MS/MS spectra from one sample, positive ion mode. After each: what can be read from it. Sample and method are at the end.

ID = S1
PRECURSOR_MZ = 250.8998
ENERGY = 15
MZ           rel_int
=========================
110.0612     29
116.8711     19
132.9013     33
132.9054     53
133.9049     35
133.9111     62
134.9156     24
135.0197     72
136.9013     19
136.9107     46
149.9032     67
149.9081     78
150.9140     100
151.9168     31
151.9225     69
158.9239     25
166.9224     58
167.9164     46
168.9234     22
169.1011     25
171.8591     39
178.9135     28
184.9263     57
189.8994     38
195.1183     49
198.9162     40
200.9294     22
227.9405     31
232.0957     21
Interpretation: No confident match or formula. It comes off at 1351 s.

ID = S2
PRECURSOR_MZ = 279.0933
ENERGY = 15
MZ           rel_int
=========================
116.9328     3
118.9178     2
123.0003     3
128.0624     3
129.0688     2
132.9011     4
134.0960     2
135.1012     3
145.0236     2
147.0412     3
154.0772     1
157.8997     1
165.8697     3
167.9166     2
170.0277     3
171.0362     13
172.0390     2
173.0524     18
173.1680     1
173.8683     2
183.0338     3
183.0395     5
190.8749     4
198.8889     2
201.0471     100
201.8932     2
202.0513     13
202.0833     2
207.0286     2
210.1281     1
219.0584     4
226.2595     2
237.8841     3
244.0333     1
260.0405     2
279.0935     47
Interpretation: Tentatively Triphenylphosphine oxide, O=P(c1ccccc1)(c1ccccc1)c1ccccc1 (C18H15OP, [M+H]+). Likely class: Benzene and substituted derivatives. This scan alone may not settle the call. It comes off at 1357 s.
Annotated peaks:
- m/z 201.0471 C12H10OP+ (loss of C6H6)
- m/z 279.0935 precursor
Ranked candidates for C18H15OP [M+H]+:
- Triphenylphosphine oxide, O=P(c1ccccc1)(c1ccccc1)c1ccccc1 (58%)
- not listed (42%)

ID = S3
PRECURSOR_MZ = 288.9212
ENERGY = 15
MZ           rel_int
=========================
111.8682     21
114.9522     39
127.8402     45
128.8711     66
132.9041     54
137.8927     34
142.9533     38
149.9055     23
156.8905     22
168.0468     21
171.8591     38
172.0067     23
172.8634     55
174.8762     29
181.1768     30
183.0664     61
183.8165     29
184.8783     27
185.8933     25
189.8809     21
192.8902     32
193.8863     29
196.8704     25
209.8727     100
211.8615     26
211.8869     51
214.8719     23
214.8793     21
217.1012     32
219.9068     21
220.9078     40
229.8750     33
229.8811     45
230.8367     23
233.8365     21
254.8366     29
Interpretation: No annotation. It comes off at 1362 s.

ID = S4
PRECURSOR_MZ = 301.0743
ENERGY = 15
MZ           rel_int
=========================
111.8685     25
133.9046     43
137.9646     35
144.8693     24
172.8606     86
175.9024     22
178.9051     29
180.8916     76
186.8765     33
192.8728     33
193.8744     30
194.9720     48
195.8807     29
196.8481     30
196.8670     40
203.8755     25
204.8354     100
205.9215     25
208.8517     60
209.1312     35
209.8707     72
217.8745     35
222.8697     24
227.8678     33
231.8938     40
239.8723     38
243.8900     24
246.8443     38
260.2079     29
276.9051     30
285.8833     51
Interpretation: Ion formula C18H15NaOP+; adduct and structure open. This ion alone may not settle the call. Much of the strong signal is not assigned to this ion. It comes off at 1363 s.

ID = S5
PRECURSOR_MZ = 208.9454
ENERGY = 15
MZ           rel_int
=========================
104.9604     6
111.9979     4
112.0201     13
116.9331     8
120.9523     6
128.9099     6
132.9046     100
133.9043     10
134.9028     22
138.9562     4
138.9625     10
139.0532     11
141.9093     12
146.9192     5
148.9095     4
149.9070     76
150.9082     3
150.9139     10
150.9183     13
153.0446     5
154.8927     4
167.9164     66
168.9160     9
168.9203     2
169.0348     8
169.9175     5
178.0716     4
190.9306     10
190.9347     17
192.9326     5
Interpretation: Likely inorganic or metal-containing ion. It comes off at 1379 s.

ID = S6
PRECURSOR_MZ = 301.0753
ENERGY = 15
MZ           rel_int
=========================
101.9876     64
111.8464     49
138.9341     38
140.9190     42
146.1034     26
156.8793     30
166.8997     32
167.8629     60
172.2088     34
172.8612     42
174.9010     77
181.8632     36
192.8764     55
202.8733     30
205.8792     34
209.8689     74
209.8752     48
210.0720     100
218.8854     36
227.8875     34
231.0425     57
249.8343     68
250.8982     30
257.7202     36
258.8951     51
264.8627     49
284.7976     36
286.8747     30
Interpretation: Ion formula C18H15NaOP+; adduct and structure open. This ion alone may not settle the call. Much of the strong signal is not assigned to this ion. It comes off at 1380 s.

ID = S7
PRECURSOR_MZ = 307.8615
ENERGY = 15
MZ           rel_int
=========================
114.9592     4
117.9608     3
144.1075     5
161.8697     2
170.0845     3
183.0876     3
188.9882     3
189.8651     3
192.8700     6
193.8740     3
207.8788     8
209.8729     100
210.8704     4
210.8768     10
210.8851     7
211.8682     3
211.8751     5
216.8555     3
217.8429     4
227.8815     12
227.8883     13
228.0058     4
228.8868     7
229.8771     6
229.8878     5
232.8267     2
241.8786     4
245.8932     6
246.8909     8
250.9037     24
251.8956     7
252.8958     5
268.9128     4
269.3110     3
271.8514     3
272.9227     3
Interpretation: Likely inorganic or metal-containing ion. It comes off at 1386 s.

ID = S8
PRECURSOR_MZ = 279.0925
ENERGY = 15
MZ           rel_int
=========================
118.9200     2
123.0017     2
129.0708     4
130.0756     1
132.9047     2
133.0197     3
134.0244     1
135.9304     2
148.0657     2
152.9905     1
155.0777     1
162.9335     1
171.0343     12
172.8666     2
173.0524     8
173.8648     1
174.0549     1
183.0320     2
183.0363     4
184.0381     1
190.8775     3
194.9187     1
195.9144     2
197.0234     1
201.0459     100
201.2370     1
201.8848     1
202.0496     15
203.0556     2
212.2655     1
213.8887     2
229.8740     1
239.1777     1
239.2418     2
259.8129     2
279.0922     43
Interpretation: Tentatively Triphenylphosphine oxide, O=P(c1ccccc1)(c1ccccc1)c1ccccc1 (C18H15OP, [M+H]+). Likely class: Benzene and substituted derivatives. This scan alone may not settle the call. It comes off at 1390 s.
Annotated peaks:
- m/z 201.0459 C12H10OP+ (loss of C6H6)
- m/z 279.0922 precursor
Ranked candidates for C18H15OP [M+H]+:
- Triphenylphosphine oxide, O=P(c1ccccc1)(c1ccccc1)c1ccccc1 (58%)
- not listed (42%)

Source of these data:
Acquired on: Waters SYNAPT G2-S
